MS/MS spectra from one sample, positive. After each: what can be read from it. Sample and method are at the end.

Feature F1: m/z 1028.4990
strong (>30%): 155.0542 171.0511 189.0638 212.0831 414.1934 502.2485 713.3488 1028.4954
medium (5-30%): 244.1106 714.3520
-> Formula: undetermined. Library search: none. It comes off at 2.9 min.

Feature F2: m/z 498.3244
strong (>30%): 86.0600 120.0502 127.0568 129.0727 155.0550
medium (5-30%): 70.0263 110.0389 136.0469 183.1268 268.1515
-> Fragments with one fitting formula: 86.0600 C4H8NO+. Formula: undetermined. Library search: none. It comes off at 3.1 min.

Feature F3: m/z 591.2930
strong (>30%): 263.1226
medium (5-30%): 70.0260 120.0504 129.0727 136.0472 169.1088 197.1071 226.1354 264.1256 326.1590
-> Formula: undetermined. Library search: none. It comes off at 3.2 min.

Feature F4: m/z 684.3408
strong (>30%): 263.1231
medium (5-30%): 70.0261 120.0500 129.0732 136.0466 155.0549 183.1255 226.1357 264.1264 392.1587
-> Formula: undetermined. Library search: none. It comes off at 3.2 min.

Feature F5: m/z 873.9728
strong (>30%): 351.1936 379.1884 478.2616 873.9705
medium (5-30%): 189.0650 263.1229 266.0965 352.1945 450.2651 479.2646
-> Formula: undetermined. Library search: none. It comes off at 3.3 min.

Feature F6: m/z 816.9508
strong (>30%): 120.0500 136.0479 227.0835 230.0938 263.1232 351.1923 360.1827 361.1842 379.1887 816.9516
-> Formula: undetermined. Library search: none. It comes off at 3.3 min.

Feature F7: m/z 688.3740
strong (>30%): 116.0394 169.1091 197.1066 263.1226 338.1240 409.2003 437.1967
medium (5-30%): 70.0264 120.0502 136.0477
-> Formula: undetermined. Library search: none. It comes off at 3.4 min.

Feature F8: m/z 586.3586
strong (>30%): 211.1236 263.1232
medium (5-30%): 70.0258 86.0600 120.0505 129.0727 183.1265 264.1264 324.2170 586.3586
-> Fragments with one fitting formula: 86.0600 C4H8NO+. Formula: undetermined. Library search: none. It comes off at 3.5 min.

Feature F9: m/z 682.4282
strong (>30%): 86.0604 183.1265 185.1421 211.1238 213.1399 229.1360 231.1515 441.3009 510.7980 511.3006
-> Fragments with one fitting formula: 86.0604 C4H8NO+. Formula: undetermined. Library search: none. It comes off at 3.6 min.

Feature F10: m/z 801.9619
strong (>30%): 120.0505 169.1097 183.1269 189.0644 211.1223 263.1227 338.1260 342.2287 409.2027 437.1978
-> Formula: undetermined. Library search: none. It comes off at 3.7 min.

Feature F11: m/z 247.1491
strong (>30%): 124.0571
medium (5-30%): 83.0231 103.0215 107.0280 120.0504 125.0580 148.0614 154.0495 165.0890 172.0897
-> Formula: undetermined. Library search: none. It comes off at 6.1 min.

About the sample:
Sample origin: Staphylococcus sp.
Instrument: impact HD
Extract: SPE HLB, 100% MeOH elution
Medium: TSB
Material: culture extract of skin isolate
Setting: human skin isolate
Title: Human Skin Microbiome Isolates
Keywords: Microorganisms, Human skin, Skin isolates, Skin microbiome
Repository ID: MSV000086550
